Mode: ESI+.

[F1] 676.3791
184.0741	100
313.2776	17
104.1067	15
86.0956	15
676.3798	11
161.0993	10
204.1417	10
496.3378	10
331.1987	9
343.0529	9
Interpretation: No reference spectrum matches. Formula: undetermined. Small ions: 104.1067 C5H14NO+, 86.0956 C5H12N+. RT 6.8 min.

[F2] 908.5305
184.0749	100
908.5293	30	precursor
849.4606	24
185.0754	18
904.5436	15
868.5209	13
886.5116	13
852.4731	13	C43H74NaO13P+•
906.4946	12
847.5347	12
Interpretation: Best ion formula, uncertain: C46H80NNaO13P+. This ion alone may not settle the call. Confidence 0.66. RT 7.2 min.

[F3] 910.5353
184.0717	100
185.0768	26
910.5447	19	precursor
908.5222	17
851.4632	15	C43H73NaO13P+ (C3H9N lost)
727.4913	11
546.3522	9
186.0832	9
849.4514	9
894.5391	9
Interpretation: Best ion formula, uncertain: C46H82NNaO13P+. This ion alone may not settle the call. Confidence 0.60. RT 7.3 min.

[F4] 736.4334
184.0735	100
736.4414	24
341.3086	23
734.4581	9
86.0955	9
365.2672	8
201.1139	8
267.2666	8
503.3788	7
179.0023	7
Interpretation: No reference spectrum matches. Formula: undetermined. Small ions: 86.0955 C5H12N+. RT 7.4 min.

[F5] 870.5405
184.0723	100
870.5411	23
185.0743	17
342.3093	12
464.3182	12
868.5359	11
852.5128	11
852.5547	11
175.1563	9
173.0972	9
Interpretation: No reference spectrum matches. Formula: undetermined. RT 7.4 min.

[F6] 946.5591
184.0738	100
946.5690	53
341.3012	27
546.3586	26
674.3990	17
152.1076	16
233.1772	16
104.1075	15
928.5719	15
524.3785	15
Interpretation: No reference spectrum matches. Formula: undetermined. Small ions: 152.1076 C9H14NO+, 104.1075 C5H14NO+. Often a marker: 104.1075 (choline); isomers are possible. RT 7.4 min.

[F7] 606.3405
184.0730	100
463.3018	16
561.2814	15	C27H46O10P+ (C2H7N lost)
164.0077	9
125.0023	8
341.3042	8	C21H41O3+
562.2698	7
464.3043	7
185.0806	7	C9H13O4+
295.0184	7
Interpretation: Best ion formula, uncertain: C29H53NO10P+. Confidence 0.59. RT 7.6 min.

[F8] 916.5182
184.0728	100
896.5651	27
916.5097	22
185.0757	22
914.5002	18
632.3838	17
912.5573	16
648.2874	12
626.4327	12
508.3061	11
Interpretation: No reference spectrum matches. Formula: undetermined. RT 7.7 min.

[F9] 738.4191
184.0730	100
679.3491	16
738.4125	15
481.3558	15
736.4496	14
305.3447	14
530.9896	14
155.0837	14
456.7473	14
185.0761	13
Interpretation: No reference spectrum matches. Formula: undetermined. Mass differences fit C3H9N to 679.3491. RT 7.8 min.

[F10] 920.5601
184.0760	100
920.5659	53	precursor
863.5098	26	C45H77NaO12P+ (C3H7N lost)
859.4771	23
917.6027	20
916.5854	20
737.4890	19
508.3022	17
861.5009	16
917.7092	16
Interpretation: Best ion formula, uncertain: C48H84NNaO12P+. This ion alone may not settle the call. Confidence 0.86. RT 8.5 min.

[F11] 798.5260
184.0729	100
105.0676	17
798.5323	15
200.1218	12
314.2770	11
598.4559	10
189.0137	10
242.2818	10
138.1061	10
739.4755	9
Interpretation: Best ion formula, uncertain: C43H77NO10P+. Likely class: Glycerophospholipids. Confidence 0.81. RT 9.1 min.

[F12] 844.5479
184.0743	100
185.0738	20
186.0764	11
564.3541	9
334.2083	8
111.1267	8
421.3297	8	C26H45O4+
828.4014	8
193.0801	7
682.3564	7
Interpretation: A weak lead: PC 40:9;O, C48H78NO9P, [M+H]+. Confidence 0.64. RT 9.2 min.

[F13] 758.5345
184.0744	100
399.2346	15
185.0725	15
335.1294	11	C21H19O4+
385.2747	11	C25H37O3+
164.1081	11
217.0846	11
104.1141	10
322.0239	10
741.5259	10	C41H76NO8P+•
Interpretation: Best ion formula, uncertain: C41H77NO9P+. RT 9.4 min.

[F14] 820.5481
184.0725	100
804.5330	20	C46H77O9P+•
804.5729	14
495.4059	12	C30H55O5+
648.4954	11
381.2392	11	C18H38O6P+
185.0733	10
295.1903	10	C17H27O4+
107.1212	9
259.7327	9
Interpretation: C46H79NO9P+; most likely C46H78NO9P as [M+H]+. No structure assigned. Confidence 0.80. RT 10.0 min.

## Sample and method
Organism or sample type: Mus musculus
MS platform: maXis
Study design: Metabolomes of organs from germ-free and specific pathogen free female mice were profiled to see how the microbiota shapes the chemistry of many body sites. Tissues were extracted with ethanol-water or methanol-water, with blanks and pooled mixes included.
This injection: health: healthy; genotype: specific pathogen free; method: extraction ethanol-water (9:1); C18 positive ESI; extract: ethanol-water (9:1); sex: female
Project: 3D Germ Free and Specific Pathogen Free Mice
